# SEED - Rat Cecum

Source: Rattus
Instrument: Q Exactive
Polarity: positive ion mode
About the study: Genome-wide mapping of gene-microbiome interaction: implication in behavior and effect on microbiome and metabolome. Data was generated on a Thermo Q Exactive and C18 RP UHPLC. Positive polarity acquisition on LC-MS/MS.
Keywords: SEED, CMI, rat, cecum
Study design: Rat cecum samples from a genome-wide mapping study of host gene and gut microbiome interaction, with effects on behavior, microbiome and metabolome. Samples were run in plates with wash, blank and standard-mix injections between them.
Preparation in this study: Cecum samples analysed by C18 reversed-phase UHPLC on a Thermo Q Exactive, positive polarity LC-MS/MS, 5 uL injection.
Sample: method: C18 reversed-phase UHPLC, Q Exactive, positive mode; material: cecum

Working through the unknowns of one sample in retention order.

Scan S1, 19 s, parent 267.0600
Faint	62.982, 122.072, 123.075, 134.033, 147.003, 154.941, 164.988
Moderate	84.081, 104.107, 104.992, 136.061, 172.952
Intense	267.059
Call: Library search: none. No formula scored well. Small ions: 136.061 C5H6N5+, 84.081 C5H10N+. Commonly read as 136.061 (protonated adenine), 84.081 (lysine or pipecolate immonium), though other structures fit.

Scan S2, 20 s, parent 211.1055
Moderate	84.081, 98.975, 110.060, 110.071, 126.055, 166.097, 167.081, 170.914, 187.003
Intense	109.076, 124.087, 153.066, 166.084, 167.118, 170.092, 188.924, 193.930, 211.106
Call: Composition C8H16N2NaO3+; not identified further. This ion alone may not settle the call.

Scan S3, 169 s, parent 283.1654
Faint	64.935
Moderate	67.906, 95.945, 97.076 [C5H9N2+], 125.071 [C6H9N2O+], 242.871
Intense	169.060 [C7H9N2O3+], 283.167 [C14H23N2O4+ (precursor)]
Call: Tentative composition C14H23N2O4+. This ion alone may not settle the call. (p = 0.84)

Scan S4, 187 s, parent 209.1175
Moderate	55.055 [C4H7+], 69.070 [C5H9+], 83.086 [C6H11+], 93.070 [C7H9+], 97.065 [C6H9O+], 111.081 [C7H11O+ (C5H6O2 lost)], 139.075 [C8H11O2+ (C4H6O lost)], 149.060 [C9H9O2+ (C3H8O lost)], 154.063 [C8H10O3+•], 164.108, 167.071, 203.103
Intense	84.960, 97.029 [C5H5O2+], 124.076, 139.039 [C7H7O3+ (C5H10 lost)], 157.087 [C8H13O3+ (C4H4 lost)], 209.117 [C12H17O3+ (precursor)]
Call: Composition C12H17O3+; not identified further. (p = 1.00)

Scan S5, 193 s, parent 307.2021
Faint	66.082, 72.105, 126.091 [C7H12NO+], 307.201 [C17H27N2O3+ (precursor)]
Moderate	164.107 [C10H14NO+], 183.121
Intense	122.096 [C8H12N+], 182.117 [C10H16NO2+], 247.180 [C15H23N2O+ (C2H4O2 lost)]
Call: Tentative composition C17H27N2O3+. (p = 0.51)

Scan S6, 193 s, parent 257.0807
Faint	76.925, 87.120, 143.084
Moderate	230.089
Intense	140.068, 163.039 [C9H7O3+ (C6H6O lost)], 229.086 [C14H13O3+ (CO lost)], 257.080 [C15H13O4+ (precursor)]
Call: Ion C15H13O4+, likely [M+H]+ of C15H12O4; structure open. (p = 0.72)

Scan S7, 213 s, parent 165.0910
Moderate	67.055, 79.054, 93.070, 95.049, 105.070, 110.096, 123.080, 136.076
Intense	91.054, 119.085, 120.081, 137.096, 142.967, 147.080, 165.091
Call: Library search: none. No formula scored well. Neutral losses: H2O to 147.080, CO to 137.096, CH2O2 to 119.085. Small ions: 137.096 C9H13O+, 136.076 C8H10NO+, 123.080 C8H11O+, 120.081 C8H10N+, 119.085 C9H11+, 105.070 C8H9+, 95.049 C6H7O+, 93.070 C7H9+, 91.054 C7H7+, 79.054 C6H7+, 67.055 C5H7+. Commonly read as 120.081 (phenylalanine immonium), 91.054 (benzyl or tropylium), though other structures fit.

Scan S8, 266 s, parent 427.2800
Intense	93.070 [C7H9+], 95.085 [C7H11+], 109.101 [C8H13+], 110.885, 159.116 [C12H15+], 289.811, 292.753, 329.296
Call: Tentative composition C22H39N2O6+. (p = 0.50)

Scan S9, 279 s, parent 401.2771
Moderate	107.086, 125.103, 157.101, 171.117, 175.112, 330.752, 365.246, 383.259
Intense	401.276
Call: Composition C22H38N2NaO3+; not identified further. This ion alone may not settle the call.

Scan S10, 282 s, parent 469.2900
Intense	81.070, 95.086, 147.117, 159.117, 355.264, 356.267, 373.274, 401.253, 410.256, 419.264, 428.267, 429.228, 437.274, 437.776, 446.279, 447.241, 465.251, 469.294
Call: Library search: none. No formula scored well. Small ions: 159.117 C12H15+, 147.117 C11H15+, 95.086 C7H11+, 81.070 C6H9+.

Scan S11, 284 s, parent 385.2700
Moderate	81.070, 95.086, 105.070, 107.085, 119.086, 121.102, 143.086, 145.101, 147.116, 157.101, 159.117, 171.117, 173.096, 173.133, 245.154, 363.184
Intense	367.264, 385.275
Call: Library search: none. No formula scored well. Small ions: 173.133 C13H17+, 159.117 C12H15+, 157.101 C12H13+, 147.116 C11H15+, 145.101 C11H13+, 143.086 C11H11+, 121.102 C9H13+, 119.086 C9H11+, 107.085 C8H11+, 105.070 C8H9+, 95.086 C7H11+, 81.070 C6H9+.

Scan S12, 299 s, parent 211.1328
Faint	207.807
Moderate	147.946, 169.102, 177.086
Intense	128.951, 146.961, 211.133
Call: Tentative composition C12H19O3+. This scan alone may not settle the call.

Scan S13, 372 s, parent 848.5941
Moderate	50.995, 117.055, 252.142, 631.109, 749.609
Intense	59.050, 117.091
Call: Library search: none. No formula scored well. Small ions: 117.091 C6H13O2+, 117.055 C5H9O3+, 59.050 C3H7O+.

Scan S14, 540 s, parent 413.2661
Moderate	50.075, 175.024, 189.016 [C8H6NaO4+], 250.897, 309.853, 340.357
Intense	301.141 [C16H22NaO4+], 413.266 [C24H38NaO4+ (precursor)]
Call: [M+Na]+ of C24H38O4; a weak lead is Dioctyl Phthalate, CCCCCCCCOC(=O)c1ccccc1C(=O)OCCCCCCCC or something close to it. Class: Benzene and substituted derivatives. (p = 0.55).
Candidates for C24H38O4 [M+Na]+, with the chance of each: Dioctyl Phthalate, CCCCCCCCOC(=O)c1ccccc1C(=O)OCCCCCCCC: 0.55 | Diisooctyl phthalate, CC(C)CCCCCOC(=O)c1ccccc1C(=O)OCCCCCC(C)C: 0.07 | none of these: 0.38
